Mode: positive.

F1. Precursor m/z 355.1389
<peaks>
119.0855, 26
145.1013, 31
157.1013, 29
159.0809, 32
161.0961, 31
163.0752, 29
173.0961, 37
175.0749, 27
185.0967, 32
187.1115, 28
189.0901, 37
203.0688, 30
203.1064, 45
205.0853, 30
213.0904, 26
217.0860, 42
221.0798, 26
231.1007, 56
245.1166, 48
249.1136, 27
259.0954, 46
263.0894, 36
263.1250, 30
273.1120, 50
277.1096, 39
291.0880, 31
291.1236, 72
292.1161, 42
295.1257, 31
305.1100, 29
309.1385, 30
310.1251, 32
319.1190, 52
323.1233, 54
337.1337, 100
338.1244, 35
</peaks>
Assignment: Low-mass fragments fit 145.1013 C11H13+, 119.0855 C9H11+. Formula: undetermined. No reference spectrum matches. Retention time: 224 s.

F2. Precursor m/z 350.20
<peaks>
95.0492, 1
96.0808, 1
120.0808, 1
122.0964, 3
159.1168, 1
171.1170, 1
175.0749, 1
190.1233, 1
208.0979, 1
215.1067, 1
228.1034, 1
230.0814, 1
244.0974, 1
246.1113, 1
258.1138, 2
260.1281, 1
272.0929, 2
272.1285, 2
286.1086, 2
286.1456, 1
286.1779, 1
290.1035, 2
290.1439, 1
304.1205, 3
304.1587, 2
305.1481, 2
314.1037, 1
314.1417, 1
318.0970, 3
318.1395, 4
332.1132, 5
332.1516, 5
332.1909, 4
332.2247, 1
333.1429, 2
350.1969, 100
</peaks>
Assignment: Probably not a sample metabolite as such: calcium adduct ion, CaC15H35N2O2Cl+. Retention time: 224 s.

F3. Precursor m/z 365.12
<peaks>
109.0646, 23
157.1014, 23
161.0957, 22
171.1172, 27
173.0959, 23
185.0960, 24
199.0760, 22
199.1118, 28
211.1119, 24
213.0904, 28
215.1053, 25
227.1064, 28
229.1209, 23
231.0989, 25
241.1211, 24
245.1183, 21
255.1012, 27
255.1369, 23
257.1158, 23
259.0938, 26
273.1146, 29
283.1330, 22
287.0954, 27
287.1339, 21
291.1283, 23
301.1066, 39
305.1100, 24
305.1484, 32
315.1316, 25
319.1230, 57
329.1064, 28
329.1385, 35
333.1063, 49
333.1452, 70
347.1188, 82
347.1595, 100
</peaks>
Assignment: Probably not a sample metabolite as such: calcium adduct ion, CaC16H25N2O3S+. Retention time: 225 s.

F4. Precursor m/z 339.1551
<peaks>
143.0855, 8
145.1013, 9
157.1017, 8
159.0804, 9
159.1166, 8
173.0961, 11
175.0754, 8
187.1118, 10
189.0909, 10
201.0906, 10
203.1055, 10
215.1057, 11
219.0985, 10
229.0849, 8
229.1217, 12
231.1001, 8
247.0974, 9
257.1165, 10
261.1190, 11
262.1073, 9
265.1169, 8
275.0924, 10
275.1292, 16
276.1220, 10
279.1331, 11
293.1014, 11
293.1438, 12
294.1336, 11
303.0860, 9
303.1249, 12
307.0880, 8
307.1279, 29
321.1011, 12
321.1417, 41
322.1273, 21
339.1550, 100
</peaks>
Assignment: Low-mass fragments fit 159.1166 C12H15+, 145.1013 C11H13+, 143.0855 C11H11+. Formula: undetermined. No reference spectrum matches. Retention time: 225 s.

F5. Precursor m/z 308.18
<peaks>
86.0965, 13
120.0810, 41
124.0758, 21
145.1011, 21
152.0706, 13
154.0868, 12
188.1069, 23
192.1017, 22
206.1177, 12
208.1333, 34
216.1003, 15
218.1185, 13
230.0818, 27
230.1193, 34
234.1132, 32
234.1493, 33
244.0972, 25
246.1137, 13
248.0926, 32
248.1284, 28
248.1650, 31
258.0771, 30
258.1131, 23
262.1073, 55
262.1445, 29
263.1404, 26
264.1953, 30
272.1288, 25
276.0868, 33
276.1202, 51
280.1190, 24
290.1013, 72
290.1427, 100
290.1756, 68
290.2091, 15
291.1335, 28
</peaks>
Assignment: Low-mass fragments fit 145.1011 C11H13+, 124.0758 C7H10NO+, 120.0810 C8H10N+, 86.0965 C5H12N+. Commonly read as 120.0810 (phenylalanine immonium), though other structures fit. Formula: undetermined. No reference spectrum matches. Retention time: 225 s.

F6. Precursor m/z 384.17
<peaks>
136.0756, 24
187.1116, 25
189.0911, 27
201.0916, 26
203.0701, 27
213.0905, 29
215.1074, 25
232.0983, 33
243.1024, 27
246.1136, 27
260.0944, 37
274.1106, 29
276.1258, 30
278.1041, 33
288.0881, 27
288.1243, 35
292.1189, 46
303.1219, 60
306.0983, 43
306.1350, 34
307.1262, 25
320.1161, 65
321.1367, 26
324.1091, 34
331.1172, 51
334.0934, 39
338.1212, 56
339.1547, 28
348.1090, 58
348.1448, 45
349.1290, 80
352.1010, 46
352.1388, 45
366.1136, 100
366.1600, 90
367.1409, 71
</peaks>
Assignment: Low-mass fragments fit 136.0756 C8H10NO+. Commonly read as 136.0756 (tyrosine immonium), though other structures fit. Formula: undetermined. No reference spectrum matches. Retention time: 226 s.

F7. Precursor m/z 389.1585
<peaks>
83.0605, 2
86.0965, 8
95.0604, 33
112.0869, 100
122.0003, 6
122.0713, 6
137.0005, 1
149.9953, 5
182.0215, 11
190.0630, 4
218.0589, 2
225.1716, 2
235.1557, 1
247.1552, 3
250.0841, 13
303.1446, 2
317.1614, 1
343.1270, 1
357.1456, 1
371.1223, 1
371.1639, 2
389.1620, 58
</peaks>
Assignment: Low-mass fragments fit 122.0713 C6H8N3+, 112.0869 C5H10N3+, 95.0604 C5H7N2+, 86.0965 C5H12N+. Formula: undetermined. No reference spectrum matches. Retention time: 226 s.

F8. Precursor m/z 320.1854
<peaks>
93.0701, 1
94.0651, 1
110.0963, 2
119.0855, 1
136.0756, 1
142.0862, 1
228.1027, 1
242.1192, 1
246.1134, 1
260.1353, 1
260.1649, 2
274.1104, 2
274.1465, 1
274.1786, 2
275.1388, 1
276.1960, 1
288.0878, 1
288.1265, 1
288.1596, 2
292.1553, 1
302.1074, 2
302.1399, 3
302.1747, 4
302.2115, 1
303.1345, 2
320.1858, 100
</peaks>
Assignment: Low-mass fragments fit 142.0862 C7H12NO2+, 136.0756 C8H10NO+, 119.0855 C9H11+, 110.0963 C7H12N+, 94.0651 C6H8N+, 93.0701 C7H9+. Formula: undetermined. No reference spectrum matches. Retention time: 227 s.

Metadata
Source given for the study: environmental samples
Acquired on: Q Exactive
Study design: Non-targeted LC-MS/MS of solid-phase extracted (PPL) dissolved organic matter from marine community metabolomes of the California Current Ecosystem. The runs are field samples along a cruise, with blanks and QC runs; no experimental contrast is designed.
Run details: method: C18 reverse phase, positive ESI, Q Exactive; material: seawater dissolved organic matter; extract: PPL solid-phase extraction, methanol elution; latitude and longitude as deposited: 34.85 N, 121.42 W
Dataset: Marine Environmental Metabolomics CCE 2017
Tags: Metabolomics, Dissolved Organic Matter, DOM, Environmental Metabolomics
